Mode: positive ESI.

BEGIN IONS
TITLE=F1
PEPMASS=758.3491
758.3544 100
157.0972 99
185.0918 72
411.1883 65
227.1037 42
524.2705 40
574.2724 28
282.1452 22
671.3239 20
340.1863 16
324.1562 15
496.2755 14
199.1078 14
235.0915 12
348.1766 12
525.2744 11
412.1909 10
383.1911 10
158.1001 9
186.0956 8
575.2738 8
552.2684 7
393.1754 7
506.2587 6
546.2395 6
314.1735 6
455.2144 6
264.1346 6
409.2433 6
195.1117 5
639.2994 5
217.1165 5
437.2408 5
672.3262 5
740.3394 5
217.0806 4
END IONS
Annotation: Best ion formula, uncertain: C32H52N7O14+. RT = 230 s.
Fragment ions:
157.0972 C7H13N2O2+
185.0918 C8H13N2O3+
195.1117 C10H15N2O2+
199.1078 C9H15N2O3+
671.3239 C29H47N6O12+
740.3394 C32H50N7O13+
758.3544 precursor

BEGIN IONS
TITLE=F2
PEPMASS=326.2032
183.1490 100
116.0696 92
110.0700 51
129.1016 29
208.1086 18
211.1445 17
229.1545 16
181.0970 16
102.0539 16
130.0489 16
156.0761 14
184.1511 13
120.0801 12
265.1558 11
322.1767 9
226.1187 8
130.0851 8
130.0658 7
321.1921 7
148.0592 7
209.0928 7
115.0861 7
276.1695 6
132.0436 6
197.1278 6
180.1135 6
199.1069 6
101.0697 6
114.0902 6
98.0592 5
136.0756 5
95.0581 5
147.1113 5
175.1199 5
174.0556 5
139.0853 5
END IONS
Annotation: Ion C16H28N3O4+, likely [M+H]+ of C16H27N3O4; structure open. RT = 224 s.
Fragment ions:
95.0581 C5H7N2+
98.0592 C5H8NO+
101.0697 C4H9N2O+
102.0539 C4H8NO2+
110.0700 C5H8N3+
114.0902 C6H12NO+
115.0861 C5H11N2O+
116.0696 C5H10NO2+
129.1016 C6H13N2O+
130.0489 C5H8NO3+
130.0658 C9H8N+
130.0851 C6H12NO2+
132.0436 C8H6NO+
136.0756 C8H10NO+
139.0853 C7H11N2O+
147.1113 C6H15N2O2+
148.0592 C5H10NO4+
156.0761 C6H10N3O2+
174.0556 C10H8NO2+
181.0970 C9H13N2O2+
183.1490 C10H19N2O+
197.1278 C10H17N2O2+
199.1069 C9H15N2O3+
209.0928 C10H13N2O3+
211.1445 C11H19N2O2+
229.1545 C11H21N2O3+
265.1558 C14H21N2O3+
276.1695 C15H22N3O2+

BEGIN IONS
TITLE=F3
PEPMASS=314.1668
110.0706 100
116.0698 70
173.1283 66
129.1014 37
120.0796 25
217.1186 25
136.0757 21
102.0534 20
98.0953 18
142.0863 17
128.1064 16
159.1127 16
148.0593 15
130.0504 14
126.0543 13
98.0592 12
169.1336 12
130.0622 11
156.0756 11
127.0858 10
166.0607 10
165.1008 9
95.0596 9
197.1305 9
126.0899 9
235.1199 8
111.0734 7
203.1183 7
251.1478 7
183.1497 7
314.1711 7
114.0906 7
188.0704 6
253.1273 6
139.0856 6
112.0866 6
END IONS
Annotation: By mass alone: 116.0698 C5H10NO2+, 102.0534 C4H8NO2+, 98.0953 C6H12N+. No formula scored well. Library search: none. RT = 228 s

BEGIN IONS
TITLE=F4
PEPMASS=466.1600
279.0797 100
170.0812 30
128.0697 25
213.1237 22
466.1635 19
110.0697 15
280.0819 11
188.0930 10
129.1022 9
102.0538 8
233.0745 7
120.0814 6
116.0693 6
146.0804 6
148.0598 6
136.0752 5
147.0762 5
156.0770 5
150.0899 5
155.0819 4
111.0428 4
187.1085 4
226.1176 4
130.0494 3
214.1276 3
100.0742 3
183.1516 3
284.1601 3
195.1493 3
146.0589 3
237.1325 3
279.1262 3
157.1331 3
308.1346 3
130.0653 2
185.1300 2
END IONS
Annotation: By mass alone: 116.0693 C5H10NO2+, 102.0538 C4H8NO2+. Ranked ion formulas (unconfirmed): C21H28N3O7S+ 0.08. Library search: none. RT = 229 s

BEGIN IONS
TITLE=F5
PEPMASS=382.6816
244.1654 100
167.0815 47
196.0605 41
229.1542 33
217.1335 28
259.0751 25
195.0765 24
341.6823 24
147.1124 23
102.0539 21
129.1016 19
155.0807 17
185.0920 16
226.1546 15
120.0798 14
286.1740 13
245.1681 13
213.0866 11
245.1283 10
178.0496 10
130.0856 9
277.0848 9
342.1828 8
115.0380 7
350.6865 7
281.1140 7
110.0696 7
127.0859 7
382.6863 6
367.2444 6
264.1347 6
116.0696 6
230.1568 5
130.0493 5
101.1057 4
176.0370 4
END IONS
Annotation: By mass alone: 116.0696 C5H10NO2+, 102.0539 C4H8NO2+. No formula scored well. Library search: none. RT = 221 s

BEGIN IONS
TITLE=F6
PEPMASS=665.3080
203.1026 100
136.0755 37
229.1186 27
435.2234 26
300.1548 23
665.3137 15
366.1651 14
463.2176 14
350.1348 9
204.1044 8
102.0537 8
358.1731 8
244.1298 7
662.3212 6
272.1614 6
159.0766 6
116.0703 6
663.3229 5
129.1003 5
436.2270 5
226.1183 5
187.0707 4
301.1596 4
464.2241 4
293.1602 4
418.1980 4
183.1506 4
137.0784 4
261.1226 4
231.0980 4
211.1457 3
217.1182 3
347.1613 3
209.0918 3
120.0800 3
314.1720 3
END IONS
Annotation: Ion C30H45N6O11+, likely [M+H]+ of C30H44N6O11; structure open. RT = 230 s.
Fragment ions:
102.0537 C4H8NO2+
116.0703 C5H10NO2+
136.0755 C8H10NO+
159.0766 C6H11N2O3+
226.1183 C10H16N3O3+
665.3137 precursor

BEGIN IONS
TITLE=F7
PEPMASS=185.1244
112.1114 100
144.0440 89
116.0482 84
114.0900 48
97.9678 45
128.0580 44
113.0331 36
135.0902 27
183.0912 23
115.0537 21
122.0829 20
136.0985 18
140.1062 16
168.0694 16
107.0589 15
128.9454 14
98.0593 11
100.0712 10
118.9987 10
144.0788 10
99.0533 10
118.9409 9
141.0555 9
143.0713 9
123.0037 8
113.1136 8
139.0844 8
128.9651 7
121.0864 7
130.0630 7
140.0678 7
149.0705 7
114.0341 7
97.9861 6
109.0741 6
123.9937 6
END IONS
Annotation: By mass alone: 112.1114 C7H14N+. No formula scored well. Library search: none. RT = 213 s

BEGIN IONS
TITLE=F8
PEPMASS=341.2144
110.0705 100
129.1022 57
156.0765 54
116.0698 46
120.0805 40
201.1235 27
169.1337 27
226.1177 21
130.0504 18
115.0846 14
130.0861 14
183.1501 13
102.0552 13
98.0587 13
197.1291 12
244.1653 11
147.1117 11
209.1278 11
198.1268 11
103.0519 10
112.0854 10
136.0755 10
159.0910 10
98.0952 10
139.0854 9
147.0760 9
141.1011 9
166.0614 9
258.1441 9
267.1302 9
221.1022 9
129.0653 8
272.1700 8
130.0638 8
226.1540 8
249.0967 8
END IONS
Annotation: Best ion formula, uncertain: C16H29N4O4+. RT = 224 s.
Possible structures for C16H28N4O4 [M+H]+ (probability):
Pro-Lys-Pro, NCCCCC(NC(=O)C1CCCN1)C(=O)N1CCCC1C(=O)O 0.19
prolylprolyllysine, NCCCCC(NC(=O)C1CCCN1C(=O)C1CCCN1)C(=O)O 0.04
something else 0.77
Fragment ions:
98.0587 C5H8NO+
98.0952 C6H12N+
102.0552 C4H8NO2+
103.0519 C8H7+
110.0705 C5H8N3+
112.0854 C5H10N3+
115.0846 C5H11N2O+
116.0698 C5H10NO2+
129.0653 C5H9N2O2+
129.1022 C6H13N2O+
130.0504 C5H8NO3+
130.0638 C9H8N+
130.0861 C6H12NO2+
136.0755 C8H10NO+
139.0854 C7H11N2O+
141.1011 C7H13N2O+
147.0760 C5H11N2O3+
147.1117 C6H15N2O2+
156.0765 C6H10N3O2+
159.0910 C10H11N2+
169.1337 C9H17N2O+
183.1501 C10H19N2O+
198.1268 C14H16N+
201.1235 C9H17N2O3+
209.1278 C11H17N2O2+
226.1177 C10H16N3O3+
226.1540 C11H20N3O2+
244.1653 C11H22N3O3+
258.1441 C11H20N3O4+
267.1302 C13H19N2O4+

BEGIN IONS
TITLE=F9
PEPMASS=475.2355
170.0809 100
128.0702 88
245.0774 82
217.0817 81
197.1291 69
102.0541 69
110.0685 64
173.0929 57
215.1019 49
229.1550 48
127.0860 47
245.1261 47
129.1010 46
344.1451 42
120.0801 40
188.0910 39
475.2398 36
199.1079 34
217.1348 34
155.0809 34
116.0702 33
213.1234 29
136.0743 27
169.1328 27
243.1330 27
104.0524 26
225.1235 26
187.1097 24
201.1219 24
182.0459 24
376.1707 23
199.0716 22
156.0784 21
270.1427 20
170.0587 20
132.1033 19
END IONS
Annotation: Ion C20H35N4O9+, likely [M+H]+ of C20H34N4O9; structure open. Likely class: Polypeptides. A better scan would help confirm this. RT = 213 s.
Fragment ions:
102.0541 C4H8NO2+
116.0702 C5H10NO2+
127.0860 C6H11N2O+
128.0702 C6H10NO2+
129.1010 C6H13N2O+
136.0743 C8H10NO+
155.0809 C7H11N2O2+
156.0784 C11H10N+
169.1328 C9H17N2O+
170.0587 C11H8NO+
170.0809 C8H12NO3+
173.0929 C7H13N2O3+
187.1097 C13H15O+
188.0910 C8H14NO4+
199.0716 C8H11N2O4+
199.1079 C9H15N2O3+
201.1219 C9H17N2O3+
213.1234 C10H17N2O3+
215.1019 C9H15N2O4+
217.0817 C8H13N2O5+
217.1348 C13H17N2O+
243.1330 C11H19N2O4+
245.1261 C14H17N2O2+
270.1427 C12H20N3O4+
376.1707 C15H26N3O8+
475.2398 precursor

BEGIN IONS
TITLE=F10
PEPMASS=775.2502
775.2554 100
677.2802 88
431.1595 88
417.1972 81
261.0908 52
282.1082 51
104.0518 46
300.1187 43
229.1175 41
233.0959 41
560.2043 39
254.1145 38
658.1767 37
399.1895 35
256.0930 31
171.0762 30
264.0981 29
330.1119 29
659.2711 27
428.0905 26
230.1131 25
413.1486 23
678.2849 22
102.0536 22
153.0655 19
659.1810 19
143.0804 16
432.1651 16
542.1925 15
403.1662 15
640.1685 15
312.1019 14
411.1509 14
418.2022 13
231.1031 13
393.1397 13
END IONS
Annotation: Neutral losses: H3PO4 to 677.2802. By mass alone: 102.0536 C4H8NO2+. No formula scored well. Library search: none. RT = 211 s

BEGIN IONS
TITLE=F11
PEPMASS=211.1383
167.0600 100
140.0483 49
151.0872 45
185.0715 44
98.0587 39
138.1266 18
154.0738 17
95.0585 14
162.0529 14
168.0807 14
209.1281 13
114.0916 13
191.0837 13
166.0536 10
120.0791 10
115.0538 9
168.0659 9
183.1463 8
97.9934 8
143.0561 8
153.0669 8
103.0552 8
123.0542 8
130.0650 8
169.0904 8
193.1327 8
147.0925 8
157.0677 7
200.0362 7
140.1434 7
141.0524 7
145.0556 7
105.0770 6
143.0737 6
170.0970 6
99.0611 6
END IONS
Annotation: By mass alone: 140.1434 C9H18N+. No formula scored well. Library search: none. RT = 225 s

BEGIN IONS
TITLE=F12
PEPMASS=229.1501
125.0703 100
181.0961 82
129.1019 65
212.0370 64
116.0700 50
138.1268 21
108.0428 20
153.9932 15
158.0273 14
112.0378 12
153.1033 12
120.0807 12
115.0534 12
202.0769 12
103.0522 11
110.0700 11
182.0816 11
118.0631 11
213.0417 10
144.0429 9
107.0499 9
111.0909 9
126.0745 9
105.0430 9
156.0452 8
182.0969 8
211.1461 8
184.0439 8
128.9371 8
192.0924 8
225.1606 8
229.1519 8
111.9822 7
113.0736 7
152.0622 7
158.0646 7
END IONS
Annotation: No formula scored well. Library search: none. RT = 212 s

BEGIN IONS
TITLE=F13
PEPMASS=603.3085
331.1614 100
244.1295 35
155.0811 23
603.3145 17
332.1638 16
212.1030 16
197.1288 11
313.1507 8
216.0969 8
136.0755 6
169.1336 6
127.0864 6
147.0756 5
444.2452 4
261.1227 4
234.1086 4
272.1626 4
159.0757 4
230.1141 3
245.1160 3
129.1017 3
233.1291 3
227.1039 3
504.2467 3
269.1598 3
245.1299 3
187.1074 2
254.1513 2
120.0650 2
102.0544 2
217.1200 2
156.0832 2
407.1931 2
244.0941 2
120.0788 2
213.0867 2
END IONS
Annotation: Ion C29H43N6O8+, likely [M+H]+ of C29H42N6O8; structure open. RT = 227 s.
Possible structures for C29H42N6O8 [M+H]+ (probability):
CC(C)C(N)C(=O)N1CCCC1C(=O)NC(Cc1ccc(O)cc1)C(=O)N1CCCC1C(=O)NC(CCC(N)=O)C(=O)O 0.43
something else 0.57
Fragment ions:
127.0864 C6H11N2O+
136.0755 C8H10NO+
147.0756 C5H11N2O3+
155.0811 C7H11N2O2+
169.1336 C9H17N2O+
197.1288 C10H17N2O2+
212.1030 C9H14N3O3+
216.0969 C8H14N3O4+
603.3145 precursor

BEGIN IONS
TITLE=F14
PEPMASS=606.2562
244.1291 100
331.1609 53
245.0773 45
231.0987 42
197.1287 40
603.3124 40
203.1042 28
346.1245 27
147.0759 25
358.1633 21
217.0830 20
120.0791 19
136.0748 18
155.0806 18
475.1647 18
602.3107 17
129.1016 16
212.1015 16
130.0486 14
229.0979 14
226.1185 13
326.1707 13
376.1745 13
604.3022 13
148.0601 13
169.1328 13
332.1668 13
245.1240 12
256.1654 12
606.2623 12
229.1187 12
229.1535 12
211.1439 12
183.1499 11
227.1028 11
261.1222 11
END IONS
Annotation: Ion C24H40N5O13+, likely [M+H]+ of C24H39N5O13; structure open. A better scan would help confirm this. RT = 214 s.
Fragment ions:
129.1016 C6H13N2O+
130.0486 C5H8NO3+
136.0748 C8H10NO+
147.0759 C5H11N2O3+
155.0806 C7H11N2O2+
169.1328 C9H17N2O+
183.1499 C10H19N2O+
197.1287 C10H17N2O2+
203.1042 C13H15O2+
211.1439 C11H19N2O2+
212.1015 C9H14N3O3+
226.1185 C10H16N3O3+
229.1535 C11H21N2O3+
245.1240 C9H17N4O4+
261.1222 C14H17N2O3+
346.1245 C13H20N3O8+
376.1745 C20H26NO6+
606.2623 precursor

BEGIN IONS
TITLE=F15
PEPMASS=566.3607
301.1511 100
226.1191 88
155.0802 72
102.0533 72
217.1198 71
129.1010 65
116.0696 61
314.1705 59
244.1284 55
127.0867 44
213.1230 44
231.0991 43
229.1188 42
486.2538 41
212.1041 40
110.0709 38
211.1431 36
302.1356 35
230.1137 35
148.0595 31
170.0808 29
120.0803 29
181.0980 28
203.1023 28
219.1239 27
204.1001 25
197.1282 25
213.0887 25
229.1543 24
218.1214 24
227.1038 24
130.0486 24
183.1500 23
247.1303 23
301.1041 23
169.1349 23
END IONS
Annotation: By mass alone: 116.0696 C5H10NO2+, 102.0533 C4H8NO2+. No formula scored well. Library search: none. RT = 235 s

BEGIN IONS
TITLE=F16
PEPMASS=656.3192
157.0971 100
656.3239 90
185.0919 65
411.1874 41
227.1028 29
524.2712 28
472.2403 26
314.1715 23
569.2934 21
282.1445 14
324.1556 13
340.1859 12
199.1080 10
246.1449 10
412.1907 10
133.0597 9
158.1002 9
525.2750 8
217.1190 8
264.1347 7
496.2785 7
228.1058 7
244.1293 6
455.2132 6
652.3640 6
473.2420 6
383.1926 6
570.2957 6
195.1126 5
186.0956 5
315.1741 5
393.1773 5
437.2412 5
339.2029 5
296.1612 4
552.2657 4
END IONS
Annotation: Tentatively CCC(C)C(NC(=O)C(CCC(=O)O)NC(=O)C1CCCN1C(=O)C1CCCN1C(=O)C(N)CO)C(=O)NC(CC(N)=O)C(=O)O or a related isomer (C28H45N7O11, [M+H]+). Likely class: Polypeptides. RT = 210 s.
Possible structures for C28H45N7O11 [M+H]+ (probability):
CCC(C)C(NC(=O)C(CCC(=O)O)NC(=O)C1CCCN1C(=O)C1CCCN1C(=O)C(N)CO)C(=O)NC(CC(N)=O)C(=O)O 0.20
something else 0.80
Fragment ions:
133.0597 C4H9N2O3+
157.0971 C7H13N2O2+
185.0919 C8H13N2O3+
195.1126 C10H15N2O2+
199.1080 C9H15N2O3+
524.2712 C24H38N5O8+
569.2934 C25H41N6O9+
656.3239 precursor

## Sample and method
Organism or sample type: Photorhabdus or Xenorhabdus
Mass spectrometer: impact
Preparation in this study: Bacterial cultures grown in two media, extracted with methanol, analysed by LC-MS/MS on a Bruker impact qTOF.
Extract: methanol
Method: Bruker impact qTOF LC-MS/MS
Material: bacterial culture extract
Data set: PhotoXeno Thai screen
Tags: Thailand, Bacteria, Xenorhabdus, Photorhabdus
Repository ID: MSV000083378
